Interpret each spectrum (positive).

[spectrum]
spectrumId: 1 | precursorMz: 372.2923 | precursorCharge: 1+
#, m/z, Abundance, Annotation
1, 55.055, 143, C4H7+
2, 56.050, 109, C3H6N+
3, 57.070, 108, C4H9+
4, 58.995, 106, C2H3S+
5, 67.054, 107, C5H7+
6, 69.070, 149, C5H9+
7, 74.060, 118, C3H8NO+
8, 81.070, 132, C6H9+
9, 87.026, 118, C4H7S+
10, 95.085, 129, C7H11+
11, 116.071, 149, C5H10NO2+
12, 134.081, 197, 
13, 268.300, 159, C18H38N+
14, 372.293, 1000, C21H42NO2S+ precursor
Result: Likely formula C21H41NO2S ([M+H]+, ion C21H42NO2S+). Class: Carboxylic acids and derivatives. Observed at 3.3 min.
Possible structures for C21H41NO2S [M+H]+ (probability): CCCCCCCCCCCCCCCCCC1NC(C(=O)O)CS1 (in silico) (0.20); something else (0.80)

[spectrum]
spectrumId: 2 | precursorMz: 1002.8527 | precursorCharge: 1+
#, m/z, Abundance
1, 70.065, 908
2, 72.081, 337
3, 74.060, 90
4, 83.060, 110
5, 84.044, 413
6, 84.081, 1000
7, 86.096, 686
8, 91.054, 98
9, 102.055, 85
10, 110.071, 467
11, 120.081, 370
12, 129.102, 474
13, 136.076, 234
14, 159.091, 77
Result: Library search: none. Formula: undetermined. By mass alone: 159.091 C10H11N2+, 136.076 C8H10NO+, 129.102 C6H13N2O+, 120.081 C8H10N+, 110.071 C5H8N3+, 102.055 C4H8NO2+, 91.054 C7H7+, 86.096 C5H12N+, 84.081 C5H10N+, 84.044 C4H6NO+, 83.060 C4H7N2+, 74.060 C3H8NO+, 72.081 C4H10N+, 70.065 C4H8N+. Commonly read as 136.076 (tyrosine immonium), 120.081 (phenylalanine immonium), 110.071 (histidine immonium), though other structures fit. Observed at 6.0 min.

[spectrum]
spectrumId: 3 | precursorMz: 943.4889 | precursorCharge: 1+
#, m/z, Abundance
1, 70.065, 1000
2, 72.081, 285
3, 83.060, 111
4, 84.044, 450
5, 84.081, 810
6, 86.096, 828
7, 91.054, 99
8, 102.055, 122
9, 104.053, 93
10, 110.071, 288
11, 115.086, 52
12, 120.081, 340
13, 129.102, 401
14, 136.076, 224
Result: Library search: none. Formula: undetermined. By mass alone: 136.076 C8H10NO+, 129.102 C6H13N2O+, 120.081 C8H10N+, 115.086 C5H11N2O+, 110.071 C5H8N3+, 102.055 C4H8NO2+, 91.054 C7H7+, 86.096 C5H12N+, 84.081 C5H10N+, 84.044 C4H6NO+, 83.060 C4H7N2+, 72.081 C4H10N+, 70.065 C4H8N+. Commonly read as 136.076 (tyrosine immonium), 120.081 (phenylalanine immonium), 110.071 (histidine immonium), though other structures fit. Observed at 5.8 min.

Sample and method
Sample origin: Mus musculus
Instrument: Q Exactive
Treatment: uninfected control
Material: small intestine tissue
Method: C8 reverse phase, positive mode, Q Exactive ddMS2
Setting: jejunum
Health: healthy
Distance from anus: 35 cm
Time: 89 days post infection
Data set: Mice GIMap Small-Intestine Positive
